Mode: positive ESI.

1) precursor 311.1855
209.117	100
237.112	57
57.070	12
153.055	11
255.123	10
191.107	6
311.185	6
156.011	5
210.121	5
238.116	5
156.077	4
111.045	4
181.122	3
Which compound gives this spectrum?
C17H27O5+; most likely C17H26O5 as [M+H]+. No structure assigned. Confidence 0.82. It comes off at 5.1 min.
Peak formulas, by exact mass: 57.070 C4H9+; 153.055 C8H9O3+ (C9H18O2 lost); 191.107 C12H15O2+ (C5H12O3 lost); 209.117 C12H17O3+ (C5H10O2 lost); 237.112 C13H17O4+ (C4H10O lost); 255.123 C13H19O5+ (C4H8 lost); 311.185 precursor

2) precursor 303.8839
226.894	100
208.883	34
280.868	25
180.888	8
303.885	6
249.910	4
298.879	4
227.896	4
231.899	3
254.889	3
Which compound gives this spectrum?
Reads as inorganic or metal-containing ion. Confidence 0.80. It comes off at 5.3 min.

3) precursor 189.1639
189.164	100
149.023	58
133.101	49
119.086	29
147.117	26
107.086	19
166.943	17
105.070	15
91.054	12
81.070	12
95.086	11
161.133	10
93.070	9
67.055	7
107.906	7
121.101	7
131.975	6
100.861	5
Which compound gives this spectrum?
Ion formula C14H21+; adduct and structure open. Confidence 1.00. It comes off at 5.5 min.
Peak formulas, by exact mass: 67.055 C5H7+ (C9H14 lost); 81.070 C6H9+ (C8H12 lost); 91.054 C7H7+ (C7H14 lost); 93.070 C7H9+ (C7H12 lost); 95.086 C7H11+ (C7H10 lost); 105.070 C8H9+ (C6H12 lost); 107.086 C8H11+ (C6H10 lost); 119.086 C9H11+ (C5H10 lost); 121.101 C9H13+ (C5H8 lost); 133.101 C10H13+ (C4H8 lost); 147.117 C11H15+ (C3H6 lost); 161.133 C12H17+ (C2H4 lost); 189.164 precursor
Chance of each structure for C14H22O [M+H-H2O]+: C=C(C)C1CCC2(C)CCC(O)C=C2C1 (0.09); CC1(O)CCC2C=CCC3C(C21)C3(C)C (in silico) (0.03); CC1=CC2(C=CC(C)O2)C(C(C)C)CC1 (0.03); something else (0.85)

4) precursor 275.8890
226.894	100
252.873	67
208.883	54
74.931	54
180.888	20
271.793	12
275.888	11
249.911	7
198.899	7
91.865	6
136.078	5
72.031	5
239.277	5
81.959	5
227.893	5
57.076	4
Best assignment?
Reads as inorganic or metal-containing ion. Confidence 0.80. It comes off at 5.5 min.

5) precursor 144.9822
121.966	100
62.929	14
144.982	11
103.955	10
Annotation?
Reads as inorganic or metal-containing ion. Confidence 0.80. It comes off at 5.6 min.

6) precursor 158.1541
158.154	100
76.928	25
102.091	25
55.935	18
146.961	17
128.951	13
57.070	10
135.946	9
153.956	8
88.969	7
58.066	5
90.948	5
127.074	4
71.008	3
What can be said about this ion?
Tentative composition C9H20NO+. It comes off at 5.6 min.

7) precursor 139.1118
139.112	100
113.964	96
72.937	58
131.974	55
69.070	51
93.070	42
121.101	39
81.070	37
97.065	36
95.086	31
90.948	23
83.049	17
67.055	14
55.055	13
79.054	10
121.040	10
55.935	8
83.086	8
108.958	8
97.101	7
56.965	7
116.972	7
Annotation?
Tentative composition C9H15O+. Confidence 0.63. It comes off at 5.7 min.
Peak formulas, by exact mass: 55.055 C4H7+ (C5H8O lost); 67.055 C5H7+ (C4H8O lost); 69.070 C5H9+ (C4H6O lost); 79.054 C6H7+ (C3H8O lost); 81.070 C6H9+ (C3H6O lost); 83.049 C5H7O+ (C4H8 lost); 83.086 C6H11+ (C3H4O lost); 93.070 C7H9+ (C2H6O lost); 95.086 C7H11+ (C2H4O lost); 97.065 C6H9O+ (C3H6 lost); 97.101 C7H13+ (C2H2O lost); 121.101 C9H13+ (H2O lost); 139.112 precursor

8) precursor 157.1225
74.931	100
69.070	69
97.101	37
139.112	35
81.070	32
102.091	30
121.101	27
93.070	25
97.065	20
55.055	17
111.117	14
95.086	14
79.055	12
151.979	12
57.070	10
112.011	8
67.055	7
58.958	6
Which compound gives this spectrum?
C9H17O2+; most likely C9H16O2 as [M+H]+. No structure assigned. Likely class: Lactones. Confidence 0.87. It comes off at 5.7 min.
Peak formulas, by exact mass: 55.055 C4H7+ (C5H10O2 lost); 57.070 C4H9+ (C5H8O2 lost); 67.055 C5H7+ (C4H10O2 lost); 69.070 C5H9+ (C4H8O2 lost); 79.055 C6H7+ (C3H10O2 lost); 81.070 C6H9+ (C3H8O2 lost); 93.070 C7H9+ (C2H8O2 lost); 95.086 C7H11+ (C2H6O2 lost); 97.065 C6H9O+ (C3H8O lost); 97.101 C7H13+ (C2H4O2 lost); 111.117 C8H15+ (CH2O2 lost); 121.101 C9H13+ (2 H2O lost); 139.112 C9H15O+ (H2O lost)
Chance of each structure for C9H16O2 [M+H]+: Delta-nonalactone, CCCCC1CCCC(=O)O1 (0.27); -Nonanolactone, CCCCCC1CCC(=O)O1 (0.14); 3-Methyl-4-octanolide, CCCCC1OC(=O)CC1C (0.05); 4-Hydroxynonenal, CCCCCC(O)C=CC=O (0.03); something else (0.51)

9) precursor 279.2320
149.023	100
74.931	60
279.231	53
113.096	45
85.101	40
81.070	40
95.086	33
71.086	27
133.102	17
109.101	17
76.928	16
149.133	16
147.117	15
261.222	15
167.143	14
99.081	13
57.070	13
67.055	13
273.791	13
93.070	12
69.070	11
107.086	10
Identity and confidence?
Ion formula C18H31O2+; adduct and structure open. Confidence 0.99. It comes off at 5.7 min.
Peak formulas, by exact mass: 57.070 C4H9+; 67.055 C5H7+; 69.070 C5H9+; 71.086 C5H11+; 81.070 C6H9+ (C12H22O2 lost); 85.101 C6H13+ (C12H18O2 lost); 93.070 C7H9+ (C11H22O2 lost); 95.086 C7H11+ (C11H20O2 lost); 99.081 C6H11O+ (C12H20O lost); 107.086 C8H11+ (C10H20O2 lost); 109.101 C8H13+ (C10H18O2 lost); 113.096 C7H13O+ (C11H18O lost); 133.102 C10H13+ (C8H18O2 lost); 147.117 C11H15+ (C7H16O2 lost); 149.133 C11H17+ (C7H14O2 lost); 167.143 C11H19O+ (C7H12O lost); 261.222 C18H29O+ (H2O lost); 279.231 precursor

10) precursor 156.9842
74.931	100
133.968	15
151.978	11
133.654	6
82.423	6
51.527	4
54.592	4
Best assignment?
Reads as inorganic or metal-containing ion. Confidence 0.80. It comes off at 6.0 min.

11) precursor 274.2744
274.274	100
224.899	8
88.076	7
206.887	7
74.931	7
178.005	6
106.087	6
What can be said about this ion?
Tentative composition C16H36NO2+. It comes off at 6.2 min.

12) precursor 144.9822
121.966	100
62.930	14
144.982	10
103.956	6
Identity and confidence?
Reads as inorganic or metal-containing ion. Confidence 0.80. It comes off at 6.6 min.

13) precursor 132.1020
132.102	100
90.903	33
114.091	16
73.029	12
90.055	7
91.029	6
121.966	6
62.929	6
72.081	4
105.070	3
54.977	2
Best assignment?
C6H14NO2+; most likely C6H13NO2 as [M+H]+. No structure assigned. It comes off at 6.6 min.

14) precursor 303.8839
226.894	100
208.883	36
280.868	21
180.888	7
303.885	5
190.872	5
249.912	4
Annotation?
Reads as inorganic or metal-containing ion. Confidence 0.80. It comes off at 6.8 min.

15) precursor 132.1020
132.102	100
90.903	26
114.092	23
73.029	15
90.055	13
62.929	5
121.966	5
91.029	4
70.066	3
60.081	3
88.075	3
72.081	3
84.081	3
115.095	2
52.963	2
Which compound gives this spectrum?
C6H14NO2+; most likely C6H13NO2 as [M+H]+. No structure assigned. Confidence 0.79. It comes off at 7.2 min.
Peak formulas, by exact mass: 60.081 C3H10N+ (C3H4O2 lost); 70.066 C4H8N+ (C2H6O2 lost); 72.081 C4H10N+ (C2H4O2 lost); 73.029 C3H5O2+ (C3H9N lost); 84.081 C5H10N+ (CH4O2 lost); 88.075 C4H10NO+ (C2H4O lost); 90.055 C3H8NO2+ (C3H6 lost); 114.092 C6H12NO+ (H2O lost); 132.102 precursor

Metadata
Source given for the study: Bacteria
MS platform: Q Exactive
Strain: JB232
Study: Cheese culture extracts 20190516
Tags: cheese, bacteria, siderophore
Accession: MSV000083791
